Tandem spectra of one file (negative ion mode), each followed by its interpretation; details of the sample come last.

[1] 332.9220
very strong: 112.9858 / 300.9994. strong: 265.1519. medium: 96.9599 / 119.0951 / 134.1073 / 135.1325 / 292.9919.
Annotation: Likely inorganic or metal-containing ion. Confidence 0.80. The spectrum may be mixed. RT 11.2 min. Collision energy 40.

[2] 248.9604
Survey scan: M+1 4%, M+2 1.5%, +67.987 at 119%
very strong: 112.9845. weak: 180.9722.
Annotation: Reads as salt cluster ion (C4O4F6Na-). Confidence 0.97. RT 11.2 min. Collision energy 40.

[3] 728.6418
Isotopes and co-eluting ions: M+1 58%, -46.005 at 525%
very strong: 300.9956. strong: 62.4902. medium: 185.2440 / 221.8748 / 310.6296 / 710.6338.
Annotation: Best ion formula, uncertain: C43H86NO7-. This scan alone may not settle the call. Much of the strong signal is not assigned to this ion. RT 11.3 min. Collision energy 40.

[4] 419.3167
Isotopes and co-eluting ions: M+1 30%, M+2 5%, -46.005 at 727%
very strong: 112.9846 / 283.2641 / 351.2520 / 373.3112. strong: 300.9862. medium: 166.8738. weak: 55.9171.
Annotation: Best ion formula, uncertain: C26H43O4-. RT 11.2 min. Collision energy 40.

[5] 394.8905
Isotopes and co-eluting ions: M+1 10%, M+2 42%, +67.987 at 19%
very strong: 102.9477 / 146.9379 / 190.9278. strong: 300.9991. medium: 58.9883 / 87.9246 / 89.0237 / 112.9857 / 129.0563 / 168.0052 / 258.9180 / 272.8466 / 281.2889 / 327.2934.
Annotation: Likely inorganic or metal-containing ion. Confidence 0.80. RT 11.2 min. Collision energy 40.

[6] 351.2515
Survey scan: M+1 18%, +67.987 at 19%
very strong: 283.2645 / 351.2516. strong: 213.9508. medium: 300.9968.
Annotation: Best ion formula, uncertain: C21H35O4-. RT 11.2 min. Collision energy 40.

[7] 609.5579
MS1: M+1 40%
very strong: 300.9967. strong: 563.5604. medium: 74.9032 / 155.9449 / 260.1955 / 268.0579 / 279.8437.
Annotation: Best ion formula, uncertain: C37H73N2O4-. This scan alone may not settle the call. Much of the strong signal is not assigned to this ion. RT 11.3 min. Collision energy 40.

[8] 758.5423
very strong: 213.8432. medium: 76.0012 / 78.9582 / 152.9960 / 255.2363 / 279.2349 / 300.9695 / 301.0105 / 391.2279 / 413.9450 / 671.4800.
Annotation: Best ion formula, uncertain: C41H76NO11-. Much of the strong signal is not assigned to this ion. The spectrum may be mixed. RT 11.2 min. Collision energy 40.

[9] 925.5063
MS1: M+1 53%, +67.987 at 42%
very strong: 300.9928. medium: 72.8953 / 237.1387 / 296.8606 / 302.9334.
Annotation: Likely the lipid PI 36:4 (C45H79O13P, [M-H+HCOONa]-). This ion alone may not settle the call. Confidence 0.81. RT 11.3 min. Collision energy 40.
Fragment ions: 302.9334 C3H5NaO13P-

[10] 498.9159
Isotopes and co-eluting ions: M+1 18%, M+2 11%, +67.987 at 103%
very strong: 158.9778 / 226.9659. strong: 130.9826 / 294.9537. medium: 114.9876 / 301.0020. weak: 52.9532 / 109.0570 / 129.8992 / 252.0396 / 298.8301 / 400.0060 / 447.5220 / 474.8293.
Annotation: Likely inorganic or metal-containing ion. Confidence 0.80. RT 11.3 min. Collision energy 40.

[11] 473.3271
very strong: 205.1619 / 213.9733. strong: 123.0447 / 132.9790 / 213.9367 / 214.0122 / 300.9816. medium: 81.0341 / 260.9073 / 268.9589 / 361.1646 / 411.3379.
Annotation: Best ion formula, uncertain: C29H45O5-. This scan alone may not settle the call. The spectrum may be mixed. RT 11.3 min. Collision energy 40.

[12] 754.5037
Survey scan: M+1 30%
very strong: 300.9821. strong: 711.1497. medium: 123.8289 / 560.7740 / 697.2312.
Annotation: Best ion formula, uncertain: C41H73NO9P-. This ion alone may not settle the call. Much of the strong signal is not assigned to this ion. RT 11.3 min. Collision energy 40.

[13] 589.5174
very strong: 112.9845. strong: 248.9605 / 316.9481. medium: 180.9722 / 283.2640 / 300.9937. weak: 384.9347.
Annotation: Likely inorganic or metal-containing ion. Confidence 0.80. The spectrum may be mixed. RT 11.2 min. Collision energy 40.

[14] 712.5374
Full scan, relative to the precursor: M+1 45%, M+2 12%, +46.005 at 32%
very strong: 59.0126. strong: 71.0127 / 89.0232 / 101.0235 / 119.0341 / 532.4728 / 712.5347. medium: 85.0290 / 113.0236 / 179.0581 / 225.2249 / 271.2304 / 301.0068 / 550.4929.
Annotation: Likely formula C40H75NO9 ([M-H]-, ion C40H74NO9-). Class: Sphingolipids. Confidence 0.88. RT 11.2 min. Collision energy 40.
Fragment ions: 59.0126 C2H3O2- | 71.0127 C3H3O2- | 85.0290 C4H5O2- | 89.0232 C3H5O3- | 101.0235 C4H5O3- | 113.0236 C5H5O3- | 119.0341 C4H7O4- | 179.0581 C9H9NO3-• | 712.5347 C40H74NO9- (precursor)

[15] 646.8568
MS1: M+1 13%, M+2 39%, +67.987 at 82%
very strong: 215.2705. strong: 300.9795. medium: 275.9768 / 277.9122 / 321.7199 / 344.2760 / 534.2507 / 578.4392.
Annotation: Likely inorganic or metal-containing ion. This scan alone may not settle the call. Confidence 0.78. RT 11.2 min. Collision energy 40.

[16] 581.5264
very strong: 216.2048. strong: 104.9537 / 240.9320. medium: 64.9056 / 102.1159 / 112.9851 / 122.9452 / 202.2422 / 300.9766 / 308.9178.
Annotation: Likely inorganic or metal-containing ion. Confidence 0.65. The spectrum may be mixed. RT 11.4 min. Collision energy 40.

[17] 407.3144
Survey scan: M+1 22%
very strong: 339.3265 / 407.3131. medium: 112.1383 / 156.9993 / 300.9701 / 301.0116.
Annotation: Best ion formula, uncertain: C23H44NaO4-. This ion alone may not settle the call. RT 11.3 min. Collision energy 40.

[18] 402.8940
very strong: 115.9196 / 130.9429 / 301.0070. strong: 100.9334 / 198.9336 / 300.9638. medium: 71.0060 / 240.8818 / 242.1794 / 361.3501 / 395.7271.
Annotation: Likely inorganic or metal-containing ion. Confidence 0.80. The spectrum may be mixed. RT 11.2 min. Collision energy 40.

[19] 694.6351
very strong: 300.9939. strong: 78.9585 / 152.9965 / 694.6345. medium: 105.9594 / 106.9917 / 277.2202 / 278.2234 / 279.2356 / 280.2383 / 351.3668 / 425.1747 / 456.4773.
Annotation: Best ion formula, uncertain: C43H84NO5-. This scan alone may not settle the call. Much of the strong signal is not assigned to this ion. The spectrum may be mixed. RT 11.2 min. Collision energy 40.

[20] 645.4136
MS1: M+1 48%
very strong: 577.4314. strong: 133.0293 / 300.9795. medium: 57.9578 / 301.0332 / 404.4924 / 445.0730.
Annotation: Best ion formula, uncertain: C39H58NaO6-. This ion alone may not settle the call. Much of the strong signal is not assigned to this ion. RT 11.3 min. Collision energy 40.

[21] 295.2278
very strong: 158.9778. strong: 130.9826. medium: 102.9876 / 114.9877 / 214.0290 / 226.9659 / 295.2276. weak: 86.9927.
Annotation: Best ion formula, uncertain: C18H31O3-. Much of the strong signal is not assigned to this ion. The spectrum may be mixed. RT 11.4 min. Collision energy 40.

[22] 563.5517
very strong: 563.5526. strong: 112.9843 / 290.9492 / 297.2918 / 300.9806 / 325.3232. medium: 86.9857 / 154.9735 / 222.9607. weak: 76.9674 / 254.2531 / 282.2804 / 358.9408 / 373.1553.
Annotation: Likely inorganic or metal-containing ion. Confidence 0.80. The spectrum may be mixed. RT 11.3 min. Collision energy 40.

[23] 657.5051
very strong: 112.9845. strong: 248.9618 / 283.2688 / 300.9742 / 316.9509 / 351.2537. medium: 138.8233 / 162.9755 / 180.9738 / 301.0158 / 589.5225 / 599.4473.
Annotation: Likely inorganic or metal-containing ion. Confidence 0.80. The spectrum may be mixed. RT 11.3 min. Collision energy 40.

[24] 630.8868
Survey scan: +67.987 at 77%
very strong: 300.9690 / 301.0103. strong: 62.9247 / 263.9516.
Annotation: Likely inorganic or metal-containing ion. Confidence 0.65. RT 11.2 min. Collision energy 40.

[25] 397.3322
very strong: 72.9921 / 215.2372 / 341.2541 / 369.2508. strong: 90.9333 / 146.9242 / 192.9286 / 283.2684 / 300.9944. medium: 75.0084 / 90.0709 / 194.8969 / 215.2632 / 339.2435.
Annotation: Not annotated. The spectrum may be mixed. RT 11.3 min. Collision energy 40.

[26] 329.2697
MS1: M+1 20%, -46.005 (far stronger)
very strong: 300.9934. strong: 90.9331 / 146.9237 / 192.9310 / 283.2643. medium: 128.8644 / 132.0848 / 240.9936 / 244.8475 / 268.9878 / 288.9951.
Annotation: Best ion formula, uncertain: C19H37O4-. Much of the strong signal is not assigned to this ion. RT 11.2 min. Collision energy 40.

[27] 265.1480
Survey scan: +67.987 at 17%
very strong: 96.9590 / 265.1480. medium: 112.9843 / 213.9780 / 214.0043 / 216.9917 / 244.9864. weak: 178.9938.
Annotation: Formula candidates: C12H25O4S- 0.17. RT 11.2 min. Collision energy 40.

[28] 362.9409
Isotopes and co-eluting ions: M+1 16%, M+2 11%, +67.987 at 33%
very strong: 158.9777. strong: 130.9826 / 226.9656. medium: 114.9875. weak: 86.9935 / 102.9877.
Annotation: Likely inorganic or metal-containing ion. Confidence 0.80. RT 11.3 min. Collision energy 40.

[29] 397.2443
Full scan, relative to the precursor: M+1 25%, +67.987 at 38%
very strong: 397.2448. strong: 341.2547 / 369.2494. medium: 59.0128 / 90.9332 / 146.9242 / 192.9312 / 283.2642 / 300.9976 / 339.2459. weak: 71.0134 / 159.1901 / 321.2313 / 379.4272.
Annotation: No annotation. RT 11.2 min. Collision energy 40.

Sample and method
Source: Triticum aestivum
Acquired on: Thermo Q Exactive HF-X Orbitrap
Run details: strain: Zhengmai 7698; method: negative polarity, C18; material: grain; extract: 80% methanol; cultivar: ZM7698; sample source: wheat grains
Dataset: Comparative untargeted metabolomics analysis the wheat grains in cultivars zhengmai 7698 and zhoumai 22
